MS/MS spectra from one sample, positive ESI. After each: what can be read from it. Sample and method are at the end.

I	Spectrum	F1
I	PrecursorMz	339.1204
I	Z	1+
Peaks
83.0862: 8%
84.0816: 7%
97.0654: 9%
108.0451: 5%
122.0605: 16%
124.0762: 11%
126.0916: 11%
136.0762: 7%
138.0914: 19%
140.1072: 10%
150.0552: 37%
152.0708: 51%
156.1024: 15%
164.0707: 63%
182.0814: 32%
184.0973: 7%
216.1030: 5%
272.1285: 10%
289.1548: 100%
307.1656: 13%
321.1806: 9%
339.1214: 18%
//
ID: Tentative composition C18H20NaO5+. This ion alone may not settle the call. Much of the strong signal is not assigned to this ion. tR 3.0 min.

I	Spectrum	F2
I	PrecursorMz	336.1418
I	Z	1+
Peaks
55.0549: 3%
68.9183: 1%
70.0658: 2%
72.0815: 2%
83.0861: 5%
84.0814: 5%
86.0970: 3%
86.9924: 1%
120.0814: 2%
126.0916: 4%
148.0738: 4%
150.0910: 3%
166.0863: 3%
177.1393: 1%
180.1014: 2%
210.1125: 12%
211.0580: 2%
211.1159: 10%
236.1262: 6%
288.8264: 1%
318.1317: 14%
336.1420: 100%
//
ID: Tentative composition C15H23NNaO6+. This ion alone may not settle the call. tR 3.0 min.
Fragment ions: 55.0549 = C4H7+ | 70.0658 = C4H8N+ | 72.0815 = C4H10N+ | 83.0861 = C6H11+ | 84.0814 = C5H10N+ | 86.0970 = C5H12N+ | 120.0814 = C8H10N+ | 126.0916 = C7H12NO+ | 148.0738 = C7H11NNaO+ | 150.0910 = C9H12NO+ | 166.0863 = C9H12NO2+ | 180.1014 = C10H14NO2+ | 210.1125 = C11H16NO3+ | 211.0580 = C8H12NaO5+ | 236.1262 = C11H19NNaO3+ | 318.1317 = C15H21NNaO5+ loss of H2O | 336.1420 = precursor

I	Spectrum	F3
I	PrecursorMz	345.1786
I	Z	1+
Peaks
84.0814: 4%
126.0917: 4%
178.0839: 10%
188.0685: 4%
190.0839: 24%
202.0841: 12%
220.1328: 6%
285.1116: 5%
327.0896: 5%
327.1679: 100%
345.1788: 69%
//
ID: Tentative composition C17H26N2NaO4+. This ion alone may not settle the call. tR 3.0 min.
Fragment ions: 178.0839 = C8H13NNaO2+ | 190.0839 = C9H13NNaO2+ | 202.0841 = C10H13NNaO2+ | 220.1328 = C13H18NO2+ | 285.1116 = C15H18NaO4+ loss of C2H8N2 | 327.1679 = C17H24N2NaO3+ loss of H2O | 345.1788 = precursor

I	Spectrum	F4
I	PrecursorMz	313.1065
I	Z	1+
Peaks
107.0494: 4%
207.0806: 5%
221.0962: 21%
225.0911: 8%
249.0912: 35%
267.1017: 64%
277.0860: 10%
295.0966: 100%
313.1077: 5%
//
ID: Likely formula C18H16O5 ([M+H]+, ion C18H17O5+). tR 3.1 min.
Fragment ions: 107.0494 = C7H7O+ | 207.0806 = C15H11O+ | 221.0962 = C16H13O+ loss of C2H4O4 | 225.0911 = C15H13O2+ loss of C3H4O3 | 249.0912 = C17H13O2+ loss of CH2O2 + H2O | 267.1017 = C17H15O3+ loss of CH2O2 | 277.0860 = C18H13O3+ loss of 2 H2O | 295.0966 = C18H15O4+ loss of H2O | 313.1077 = precursor

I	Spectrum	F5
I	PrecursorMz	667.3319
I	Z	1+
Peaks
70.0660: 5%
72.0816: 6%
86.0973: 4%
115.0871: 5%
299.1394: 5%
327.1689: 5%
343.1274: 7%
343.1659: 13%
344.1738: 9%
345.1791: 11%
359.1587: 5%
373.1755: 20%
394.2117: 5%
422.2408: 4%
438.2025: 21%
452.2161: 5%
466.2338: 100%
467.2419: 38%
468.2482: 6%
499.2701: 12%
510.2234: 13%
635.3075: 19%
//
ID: Precursor loses CH4O to 635.3075. Small ions: 72.0816 C4H10N+, 70.0660 C4H8N+. No formula scored well. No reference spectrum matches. tR 3.1 min.

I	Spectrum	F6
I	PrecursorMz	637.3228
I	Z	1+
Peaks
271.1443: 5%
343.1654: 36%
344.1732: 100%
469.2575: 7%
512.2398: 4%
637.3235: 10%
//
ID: Tentative composition C34H45N4O8+. This ion alone may not settle the call. tR 3.2 min.
Fragment ions: 271.1443 = C16H19N2O2+ | 343.1654 = C19H23N2O4+ | 344.1732 = C19H24N2O4+• | 512.2398 = C27H34N3O7+ | 637.3235 = precursor

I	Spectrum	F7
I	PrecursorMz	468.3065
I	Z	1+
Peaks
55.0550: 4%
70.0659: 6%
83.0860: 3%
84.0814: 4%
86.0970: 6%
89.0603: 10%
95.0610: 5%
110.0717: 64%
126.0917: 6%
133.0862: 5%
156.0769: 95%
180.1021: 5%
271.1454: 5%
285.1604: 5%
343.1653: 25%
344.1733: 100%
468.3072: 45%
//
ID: Tentative composition C24H42N3O6+. A better scan would help confirm this. tR 3.2 min.
Fragment ions: 70.0659 = C4H8N+ | 84.0814 = C5H10N+ | 86.0970 = C5H12N+ | 95.0610 = C5H7N2+ | 110.0717 = C5H8N3+ | 126.0917 = C7H12NO+ | 156.0769 = C6H10N3O2+ | 180.1021 = C10H14NO2+ | 468.3072 = precursor

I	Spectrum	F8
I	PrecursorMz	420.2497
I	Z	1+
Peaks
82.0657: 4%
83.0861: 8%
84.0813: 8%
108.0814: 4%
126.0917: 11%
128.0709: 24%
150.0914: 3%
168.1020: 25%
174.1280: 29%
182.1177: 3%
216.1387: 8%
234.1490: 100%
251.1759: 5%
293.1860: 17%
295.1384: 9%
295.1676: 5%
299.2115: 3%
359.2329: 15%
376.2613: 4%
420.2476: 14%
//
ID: Tentative composition C22H34N3O5+. tR 3.2 min.
Fragment ions: 83.0861 = C6H11+ | 84.0813 = C5H10N+ | 126.0917 = C7H12NO+ | 128.0709 = C6H10NO2+ | 168.1020 = C9H14NO2+ | 174.1280 = C12H16N+ | 216.1387 = C14H18NO+ | 234.1490 = C14H20NO2+ | 251.1759 = C14H23N2O2+ | 293.1860 = C16H25N2O3+ | 359.2329 = C21H31N2O3+ loss of CH3NO2 | 376.2613 = C21H34N3O3+ loss of CO2 | 420.2476 = precursor

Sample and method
Organism or sample type: Homo sapiens
MS platform: Q Exactive
Extract: methanol-water (1:1)
Method: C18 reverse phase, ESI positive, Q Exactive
Treatment: anti-inflammatory diet
Time: visit T3
Clinical group: rheumatoid arthritis
Material: feces
Title: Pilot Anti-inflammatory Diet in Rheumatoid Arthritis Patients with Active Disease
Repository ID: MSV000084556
